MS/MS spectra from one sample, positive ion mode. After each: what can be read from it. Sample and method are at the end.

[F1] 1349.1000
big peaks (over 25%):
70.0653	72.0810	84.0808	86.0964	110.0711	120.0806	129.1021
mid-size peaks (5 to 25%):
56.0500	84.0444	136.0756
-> By mass alone: 136.0756 C8H10NO+, 129.1021 C6H13N2O+, 120.0806 C8H10N+, 110.0711 C5H8N3+, 86.0964 C5H12N+, 84.0808 C5H10N+, 84.0444 C4H6NO+, 72.0810 C4H10N+, 70.0653 C4H8N+, 56.0500 C3H6N+. It comes off at 276 s.

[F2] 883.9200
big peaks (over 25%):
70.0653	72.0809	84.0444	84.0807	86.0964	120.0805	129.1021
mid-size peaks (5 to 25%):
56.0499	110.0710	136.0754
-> By mass alone: 136.0754 C8H10NO+, 129.1021 C6H13N2O+, 120.0805 C8H10N+, 110.0710 C5H8N3+, 86.0964 C5H12N+, 84.0807 C5H10N+, 84.0444 C4H6NO+, 72.0809 C4H10N+, 70.0653 C4H8N+, 56.0499 C3H6N+. It comes off at 276 s.

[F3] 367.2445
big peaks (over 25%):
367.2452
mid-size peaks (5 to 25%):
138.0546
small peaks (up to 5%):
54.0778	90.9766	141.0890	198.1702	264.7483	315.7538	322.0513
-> Ion formula C19H36NaO5+; adduct and structure open. Another ion of the same compound would help confirm this. It comes off at 307 s.

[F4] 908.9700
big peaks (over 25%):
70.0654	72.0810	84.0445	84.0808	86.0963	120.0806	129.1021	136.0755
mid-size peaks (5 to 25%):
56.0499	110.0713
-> By mass alone: 136.0755 C8H10NO+, 129.1021 C6H13N2O+, 120.0806 C8H10N+, 110.0713 C5H8N3+, 86.0963 C5H12N+, 84.0808 C5H10N+, 84.0445 C4H6NO+, 72.0810 C4H10N+, 70.0654 C4H8N+, 56.0499 C3H6N+. It comes off at 307 s.

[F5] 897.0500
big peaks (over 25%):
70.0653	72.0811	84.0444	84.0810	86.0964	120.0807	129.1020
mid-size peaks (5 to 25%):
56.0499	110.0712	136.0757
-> By mass alone: 136.0757 C8H10NO+, 129.1020 C6H13N2O+, 120.0807 C8H10N+, 110.0712 C5H8N3+, 86.0964 C5H12N+, 84.0810 C5H10N+, 84.0444 C4H6NO+, 72.0811 C4H10N+, 70.0653 C4H8N+, 56.0499 C3H6N+. It comes off at 310 s.

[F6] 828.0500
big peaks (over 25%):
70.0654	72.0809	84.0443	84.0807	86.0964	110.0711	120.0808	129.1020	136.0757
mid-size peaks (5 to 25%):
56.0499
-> By mass alone: 136.0757 C8H10NO+, 129.1020 C6H13N2O+, 120.0808 C8H10N+, 110.0711 C5H8N3+, 86.0964 C5H12N+, 84.0807 C5H10N+, 84.0443 C4H6NO+, 72.0809 C4H10N+, 70.0654 C4H8N+, 56.0499 C3H6N+. It comes off at 316 s.

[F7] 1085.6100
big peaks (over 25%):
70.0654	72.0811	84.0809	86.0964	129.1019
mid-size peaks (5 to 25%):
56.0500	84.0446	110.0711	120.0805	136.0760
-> By mass alone: 136.0760 C8H10NO+, 129.1019 C6H13N2O+, 120.0805 C8H10N+, 110.0711 C5H8N3+, 86.0964 C5H12N+, 84.0809 C5H10N+, 84.0446 C4H6NO+, 72.0811 C4H10N+, 70.0654 C4H8N+, 56.0500 C3H6N+. It comes off at 332 s.

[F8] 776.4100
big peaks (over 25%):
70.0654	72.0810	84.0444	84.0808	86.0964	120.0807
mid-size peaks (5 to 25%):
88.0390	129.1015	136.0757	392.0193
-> By mass alone: 136.0757 C8H10NO+, 120.0807 C8H10N+, 88.0390 C3H6NO2+, 86.0964 C5H12N+, 84.0808 C5H10N+, 84.0444 C4H6NO+, 72.0810 C4H10N+, 70.0654 C4H8N+. It comes off at 332 s.

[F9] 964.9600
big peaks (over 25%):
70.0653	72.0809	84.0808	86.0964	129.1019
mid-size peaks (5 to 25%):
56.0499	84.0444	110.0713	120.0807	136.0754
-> By mass alone: 136.0754 C8H10NO+, 129.1019 C6H13N2O+, 120.0807 C8H10N+, 110.0713 C5H8N3+, 86.0964 C5H12N+, 84.0808 C5H10N+, 84.0444 C4H6NO+, 72.0809 C4H10N+, 70.0653 C4H8N+, 56.0499 C3H6N+. It comes off at 343 s.

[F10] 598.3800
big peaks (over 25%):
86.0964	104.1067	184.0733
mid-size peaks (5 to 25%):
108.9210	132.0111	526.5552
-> By mass alone: 104.1067 C5H14NO+, 86.0964 C5H12N+. It comes off at 401 s.

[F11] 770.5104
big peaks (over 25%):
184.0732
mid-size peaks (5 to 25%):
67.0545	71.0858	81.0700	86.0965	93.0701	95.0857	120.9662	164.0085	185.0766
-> By mass alone: 95.0857 C7H11+, 93.0701 C7H9+, 86.0965 C5H12N+, 81.0700 C6H9+, 71.0858 C5H11+, 67.0545 C5H7+. It comes off at 539 s.

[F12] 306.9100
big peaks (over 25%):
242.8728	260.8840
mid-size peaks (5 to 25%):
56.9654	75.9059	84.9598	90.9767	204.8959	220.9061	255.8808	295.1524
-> Reads as inorganic or metal-containing ion. It comes off at 713 s.

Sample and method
Sample origin: Mus musculus
MS platform: Q Exactive
Preparation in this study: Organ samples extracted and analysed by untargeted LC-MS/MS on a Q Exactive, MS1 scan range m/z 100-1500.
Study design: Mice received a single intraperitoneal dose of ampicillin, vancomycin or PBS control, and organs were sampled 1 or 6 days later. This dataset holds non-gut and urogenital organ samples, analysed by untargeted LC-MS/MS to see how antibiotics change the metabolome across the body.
Run details: sex: female
Project: ABX 3D Mouse Plates 22-28
Tags: 3DMouse
